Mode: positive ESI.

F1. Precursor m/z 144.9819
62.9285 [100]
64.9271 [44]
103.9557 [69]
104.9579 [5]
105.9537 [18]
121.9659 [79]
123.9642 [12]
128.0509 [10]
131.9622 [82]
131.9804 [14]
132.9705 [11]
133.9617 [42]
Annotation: Reads as inorganic or metal-containing ion. (p = 0.80). Observed at 11.0 min.

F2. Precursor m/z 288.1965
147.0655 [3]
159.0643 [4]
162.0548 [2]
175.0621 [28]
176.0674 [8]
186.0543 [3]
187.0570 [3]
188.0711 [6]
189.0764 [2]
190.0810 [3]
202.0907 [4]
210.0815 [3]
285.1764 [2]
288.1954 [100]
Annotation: The ion is C18H26NO2+. A better scan would help confirm this. (p = 0.94). Observed at 11.0 min.
Peaks: 288.1954 C18H26NO2+ (precursor); 188.0711 C11H10NO2+ loss of C7H16; 175.0621 C10H9NO2+•; 162.0548 C9H8NO2+ loss of C9H18

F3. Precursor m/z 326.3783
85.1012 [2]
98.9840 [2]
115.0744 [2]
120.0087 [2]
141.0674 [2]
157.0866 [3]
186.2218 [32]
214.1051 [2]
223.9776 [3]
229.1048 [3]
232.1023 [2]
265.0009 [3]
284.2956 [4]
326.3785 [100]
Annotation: [M]+ of C22H48N; a weak lead is Didecyl-dimethylammonium, CCCCCCCCCC[N+](C)(C)CCCCCCCCCC or something close to it. Likely class: Organonitrogen compounds. (p = 0.57). Observed at 11.0 min.
Peaks: 326.3785 C22H48N+ (precursor); 186.2218 C12H28N+ loss of C10H20; 85.1012 C6H13+
Ranked candidates for C22H48N [M]+: Didecyl-dimethylammonium, CCCCCCCCCC[N+](C)(C)CCCCCCCCCC (33%); none of these (67%)

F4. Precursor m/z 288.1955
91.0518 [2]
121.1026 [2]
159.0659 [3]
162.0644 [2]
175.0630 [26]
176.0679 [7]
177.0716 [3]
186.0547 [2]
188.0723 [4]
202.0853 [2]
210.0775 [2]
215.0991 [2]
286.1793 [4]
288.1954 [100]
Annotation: The ion is C18H26NO2+. A better scan would help confirm this. (p = 0.95). Observed at 11.1 min.
Peaks: 288.1954 C18H26NO2+ (precursor); 202.0853 C12H12NO2+ loss of C6H14; 175.0630 C10H9NO2+•

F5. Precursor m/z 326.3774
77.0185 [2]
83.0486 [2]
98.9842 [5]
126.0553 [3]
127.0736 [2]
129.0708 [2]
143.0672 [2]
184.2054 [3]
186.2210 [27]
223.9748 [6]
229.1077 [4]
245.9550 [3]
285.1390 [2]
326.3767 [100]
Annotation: [M]+ of C22H48N; probably Didecyl-dimethylammonium, CCCCCCCCCC[N+](C)(C)CCCCCCCCCC or a near isomer. Likely class: Organonitrogen compounds. (p = 0.81). Observed at 11.1 min.
Peaks: 326.3767 C22H48N+ (precursor); 186.2210 C12H28N+ loss of C10H20; 184.2054 C12H26N+ loss of C10H22
Ranked candidates for C22H48N [M]+: Didecyl-dimethylammonium, CCCCCCCCCC[N+](C)(C)CCCCCCCCCC (33%); none of these (67%)

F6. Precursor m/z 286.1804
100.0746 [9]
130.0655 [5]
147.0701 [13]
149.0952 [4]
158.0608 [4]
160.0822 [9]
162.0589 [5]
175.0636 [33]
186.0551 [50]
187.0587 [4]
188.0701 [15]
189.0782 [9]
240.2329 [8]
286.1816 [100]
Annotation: Ion C18H24NO2+, likely [M+H]+ of C18H23NO2; structure open. (p = 0.78). Observed at 11.1 min.
Peaks: 286.1816 C18H24NO2+ (precursor); 189.0782 C11H11NO2+•; 188.0701 C11H10NO2+ loss of C7H14; 186.0551 C11H8NO2+ loss of C7H16; 149.0952 C10H13O+ loss of C8H11NO; 130.0655 C9H8N+ loss of C9H16O2; 100.0746 C5H10NO+ loss of C13H14O
Ranked candidates for C18H23NO2 [M+H]+: 1-hydroxy-2-(non-1-en-1-yl)quinolin-4-one, CCCCCCCC=Cc1cc(=O)c2ccccc2n1O (29%); 1-hydroxy-2-[(E)-non-2-enyl]quinolin-4-one, CCCCCCC=CCc1cc(=O)c2ccccc2n1O (4%); 3-(3-cyclohexylpropyl)-4-hydroxy-1H-quinolin-2-one, O=c1[nH]c2ccccc2c(O)c1CCCC1CCCCC1 (3%); none of these (64%)

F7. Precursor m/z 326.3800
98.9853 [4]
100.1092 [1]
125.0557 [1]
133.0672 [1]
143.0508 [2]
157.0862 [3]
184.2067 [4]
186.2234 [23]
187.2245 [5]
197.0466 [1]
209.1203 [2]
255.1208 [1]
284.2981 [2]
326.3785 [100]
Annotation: Unassigned. Observed at 11.2 min.

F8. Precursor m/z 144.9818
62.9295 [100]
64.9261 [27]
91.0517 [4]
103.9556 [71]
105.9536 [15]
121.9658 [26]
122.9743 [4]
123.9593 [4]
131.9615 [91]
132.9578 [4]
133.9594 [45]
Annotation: Reads as inorganic or metal-containing ion. (p = 0.80). Observed at 11.3 min.

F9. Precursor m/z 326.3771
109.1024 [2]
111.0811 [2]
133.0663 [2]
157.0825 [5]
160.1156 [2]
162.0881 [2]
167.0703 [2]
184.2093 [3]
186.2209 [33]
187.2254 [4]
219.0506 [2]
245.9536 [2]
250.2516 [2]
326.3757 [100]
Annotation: [M]+ of C22H48N; probably Didecyl-dimethylammonium, CCCCCCCCCC[N+](C)(C)CCCCCCCCCC or a near isomer. Likely class: Organonitrogen compounds. (p = 0.83). Observed at 11.3 min.
Peaks: 326.3757 C22H48N+ (precursor); 186.2209 C12H28N+ loss of C10H20
Ranked candidates for C22H48N [M]+: Didecyl-dimethylammonium, CCCCCCCCCC[N+](C)(C)CCCCCCCCCC (33%); none of these (67%)

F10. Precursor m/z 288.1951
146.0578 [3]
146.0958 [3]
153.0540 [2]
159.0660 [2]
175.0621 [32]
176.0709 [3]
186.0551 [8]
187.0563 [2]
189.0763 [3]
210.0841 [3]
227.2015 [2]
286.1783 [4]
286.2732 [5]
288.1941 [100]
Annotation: The ion is C18H26NO2+. Likely class: Quinolines and derivatives. A better scan would help confirm this. (p = 0.98). Observed at 11.4 min.
Peaks: 288.1941 C18H26NO2+ (precursor); 176.0709 C10H10NO2+ loss of C8H16; 175.0621 C10H9NO2+•; 146.0958 C10H12N+ loss of C8H14O2

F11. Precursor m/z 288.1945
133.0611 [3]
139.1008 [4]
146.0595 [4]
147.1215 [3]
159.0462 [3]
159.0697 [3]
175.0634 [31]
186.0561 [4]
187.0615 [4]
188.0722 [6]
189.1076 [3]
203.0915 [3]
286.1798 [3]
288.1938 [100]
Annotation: Ion formula probably C18H26NO2+. (p = 0.83). Observed at 11.4 min.
Peaks: 288.1938 C18H26NO2+ (precursor); 175.0634 C10H9NO2+•; 146.0595 C9H8NO+ loss of C9H18O

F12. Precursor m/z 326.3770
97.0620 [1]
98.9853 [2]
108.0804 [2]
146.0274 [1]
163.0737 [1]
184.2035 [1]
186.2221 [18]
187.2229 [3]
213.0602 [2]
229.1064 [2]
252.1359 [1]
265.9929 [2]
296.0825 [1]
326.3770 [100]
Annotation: [M]+ of C22H48N; a weak lead is Didecyl-dimethylammonium, CCCCCCCCCC[N+](C)(C)CCCCCCCCCC or something close to it. Likely class: Organonitrogen compounds. A better scan would help confirm this. (p = 0.56). Observed at 11.4 min.
Peaks: 326.3770 C22H48N+ (precursor); 186.2221 C12H28N+ loss of C10H20
Ranked candidates for C22H48N [M]+: Didecyl-dimethylammonium, CCCCCCCCCC[N+](C)(C)CCCCCCCCCC (56%); decyl-dimethyl-(8-methylnonyl)azanium, CCCCCCCCCC[N+](C)(C)CCCCCCCC(C)C (5%); none of these (39%)

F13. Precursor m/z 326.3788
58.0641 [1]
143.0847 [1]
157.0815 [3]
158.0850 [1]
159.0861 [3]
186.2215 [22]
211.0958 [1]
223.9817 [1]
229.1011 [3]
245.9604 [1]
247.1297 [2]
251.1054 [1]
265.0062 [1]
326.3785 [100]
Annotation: [M]+ of C22H48N; a weak lead is Didecyl-dimethylammonium, CCCCCCCCCC[N+](C)(C)CCCCCCCCCC or something close to it. A better scan would help confirm this. (p = 0.58). Observed at 11.4 min.
Peaks: 326.3785 C22H48N+ (precursor); 186.2215 C12H28N+ loss of C10H20; 58.0641 C3H8N+
Ranked candidates for C22H48N [M]+: Didecyl-dimethylammonium, CCCCCCCCCC[N+](C)(C)CCCCCCCCCC (58%); none of these (42%)

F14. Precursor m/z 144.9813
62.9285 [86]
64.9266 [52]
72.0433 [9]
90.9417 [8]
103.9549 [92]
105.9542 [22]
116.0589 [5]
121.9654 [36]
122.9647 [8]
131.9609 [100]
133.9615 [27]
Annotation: Reads as inorganic or metal-containing ion. (p = 0.80). Observed at 11.6 min.

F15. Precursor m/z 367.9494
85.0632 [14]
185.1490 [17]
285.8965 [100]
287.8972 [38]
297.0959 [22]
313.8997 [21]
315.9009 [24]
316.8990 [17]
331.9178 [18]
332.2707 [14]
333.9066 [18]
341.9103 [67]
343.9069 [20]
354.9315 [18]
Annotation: Reads as inorganic or metal-containing ion. A better scan would help confirm this. (p = 0.76). Observed at 11.6 min.

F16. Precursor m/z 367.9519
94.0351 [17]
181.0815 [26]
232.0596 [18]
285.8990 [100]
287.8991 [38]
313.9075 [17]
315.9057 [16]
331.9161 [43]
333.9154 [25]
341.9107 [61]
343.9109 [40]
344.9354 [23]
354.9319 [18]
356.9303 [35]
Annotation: Reads as inorganic or metal-containing ion. (p = 0.80). Observed at 11.6 min.

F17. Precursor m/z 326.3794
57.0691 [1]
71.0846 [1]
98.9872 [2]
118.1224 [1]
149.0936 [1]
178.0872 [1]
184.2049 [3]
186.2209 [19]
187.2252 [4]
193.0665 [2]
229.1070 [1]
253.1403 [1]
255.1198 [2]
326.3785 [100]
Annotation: [M]+ of C22H48N; probably Didecyl-dimethylammonium, CCCCCCCCCC[N+](C)(C)CCCCCCCCCC or a near isomer. A better scan would help confirm this. (p = 0.89). Observed at 11.7 min.
Peaks: 326.3785 C22H48N+ (precursor); 186.2209 C12H28N+ loss of C10H20; 184.2049 C12H26N+ loss of C10H22; 71.0846 C5H11+; 57.0691 C4H9+
Ranked candidates for C22H48N [M]+: Didecyl-dimethylammonium, CCCCCCCCCC[N+](C)(C)CCCCCCCCCC (89%); none of these (11%)

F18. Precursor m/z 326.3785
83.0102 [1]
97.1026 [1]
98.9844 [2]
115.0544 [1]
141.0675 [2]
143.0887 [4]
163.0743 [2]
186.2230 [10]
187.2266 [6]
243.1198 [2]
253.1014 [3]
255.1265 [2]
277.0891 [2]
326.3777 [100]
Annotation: Ion formula probably C22H48N+. Observed at 11.7 min.

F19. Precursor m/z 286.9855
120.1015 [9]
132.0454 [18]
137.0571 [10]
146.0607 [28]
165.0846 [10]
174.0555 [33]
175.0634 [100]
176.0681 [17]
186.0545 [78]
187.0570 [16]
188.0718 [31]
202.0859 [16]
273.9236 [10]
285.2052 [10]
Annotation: No annotation. Observed at 11.8 min.

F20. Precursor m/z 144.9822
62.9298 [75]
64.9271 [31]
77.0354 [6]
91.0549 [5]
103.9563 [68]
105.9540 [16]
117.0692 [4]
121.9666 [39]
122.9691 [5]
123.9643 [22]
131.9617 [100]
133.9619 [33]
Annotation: Reads as inorganic or metal-containing ion. (p = 0.80). Observed at 11.9 min.

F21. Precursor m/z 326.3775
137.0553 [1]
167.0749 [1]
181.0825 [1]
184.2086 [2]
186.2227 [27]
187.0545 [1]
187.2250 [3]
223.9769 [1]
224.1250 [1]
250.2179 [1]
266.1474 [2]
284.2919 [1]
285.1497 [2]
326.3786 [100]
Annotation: Ion formula probably C22H48N+. Observed at 12.0 min.

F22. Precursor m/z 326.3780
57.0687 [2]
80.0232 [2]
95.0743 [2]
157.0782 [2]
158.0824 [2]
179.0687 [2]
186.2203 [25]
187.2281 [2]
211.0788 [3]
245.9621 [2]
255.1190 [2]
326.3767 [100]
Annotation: Ion formula probably C22H48N+. Observed at 12.0 min.

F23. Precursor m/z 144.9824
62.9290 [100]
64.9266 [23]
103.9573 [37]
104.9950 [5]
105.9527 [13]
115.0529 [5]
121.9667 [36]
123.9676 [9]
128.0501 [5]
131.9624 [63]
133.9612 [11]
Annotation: Reads as inorganic or metal-containing ion. (p = 0.80). Observed at 12.2 min.

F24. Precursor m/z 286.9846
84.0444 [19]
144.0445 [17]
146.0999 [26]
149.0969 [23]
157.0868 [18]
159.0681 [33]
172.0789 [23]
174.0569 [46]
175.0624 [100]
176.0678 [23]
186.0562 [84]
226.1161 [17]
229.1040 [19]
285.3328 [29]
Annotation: Small ions: 84.0444 C4H6NO+. Often a marker: 84.0444 (glutamate or glutamine fragment); isomers are possible. Observed at 12.3 min.

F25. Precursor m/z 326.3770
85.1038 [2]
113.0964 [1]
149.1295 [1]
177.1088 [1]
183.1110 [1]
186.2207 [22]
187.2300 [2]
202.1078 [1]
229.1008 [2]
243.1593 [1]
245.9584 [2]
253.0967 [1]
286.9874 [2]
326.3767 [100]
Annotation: Ion C22H48N+, likely [M]+ of C22H48N; structure open. Likely class: Organonitrogen compounds. A better scan would help confirm this. (p = 0.74). Observed at 12.4 min.
Peaks: 326.3767 C22H48N+ (precursor); 186.2207 C12H28N+ loss of C10H20
Ranked candidates for C22H48N [M]+: Didecyl-dimethylammonium, CCCCCCCCCC[N+](C)(C)CCCCCCCCCC (30%); none of these (70%)

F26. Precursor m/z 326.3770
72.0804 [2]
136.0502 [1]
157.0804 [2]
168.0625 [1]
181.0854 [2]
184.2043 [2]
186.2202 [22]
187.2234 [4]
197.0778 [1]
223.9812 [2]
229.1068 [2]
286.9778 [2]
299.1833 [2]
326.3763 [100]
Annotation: Ion formula probably C22H48N+. Observed at 12.4 min.

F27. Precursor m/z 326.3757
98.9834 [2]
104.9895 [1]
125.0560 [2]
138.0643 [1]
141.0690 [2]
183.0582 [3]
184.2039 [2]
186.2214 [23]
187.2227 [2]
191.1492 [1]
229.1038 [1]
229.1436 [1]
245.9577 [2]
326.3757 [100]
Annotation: [M]+ of C22H48N; a weak lead is Didecyl-dimethylammonium, CCCCCCCCCC[N+](C)(C)CCCCCCCCCC or something close to it. A better scan would help confirm this. (p = 0.56). Observed at 12.4 min.
Peaks: 326.3757 C22H48N+ (precursor); 186.2214 C12H28N+ loss of C10H20
Ranked candidates for C22H48N [M]+: Didecyl-dimethylammonium, CCCCCCCCCC[N+](C)(C)CCCCCCCCCC (35%); decyl-dimethyl-(8-methylnonyl)azanium, CCCCCCCCCC[N+](C)(C)CCCCCCCC(C)C (4%); none of these (61%)

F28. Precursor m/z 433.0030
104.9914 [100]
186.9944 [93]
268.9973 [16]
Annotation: Probably not a sample metabolite as such: salt cluster ion, C10H15O10Na6+. (p = 0.87). Observed at 12.7 min.

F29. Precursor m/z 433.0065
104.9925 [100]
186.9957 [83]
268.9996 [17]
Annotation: Probably not a sample metabolite as such: salt cluster ion, C10H15O10Na6+. (p = 0.68). Observed at 12.7 min.

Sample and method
Organism or sample type: Pseudomonas aeruginosa
Instrument: impact
Preparation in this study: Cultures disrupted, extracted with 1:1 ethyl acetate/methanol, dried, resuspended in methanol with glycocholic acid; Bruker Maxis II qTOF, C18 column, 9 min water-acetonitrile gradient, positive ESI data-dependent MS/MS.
Strain: PAO1
Medium: LB
Time: 72 h
Setting: static 24-well plate, 37 C
Study: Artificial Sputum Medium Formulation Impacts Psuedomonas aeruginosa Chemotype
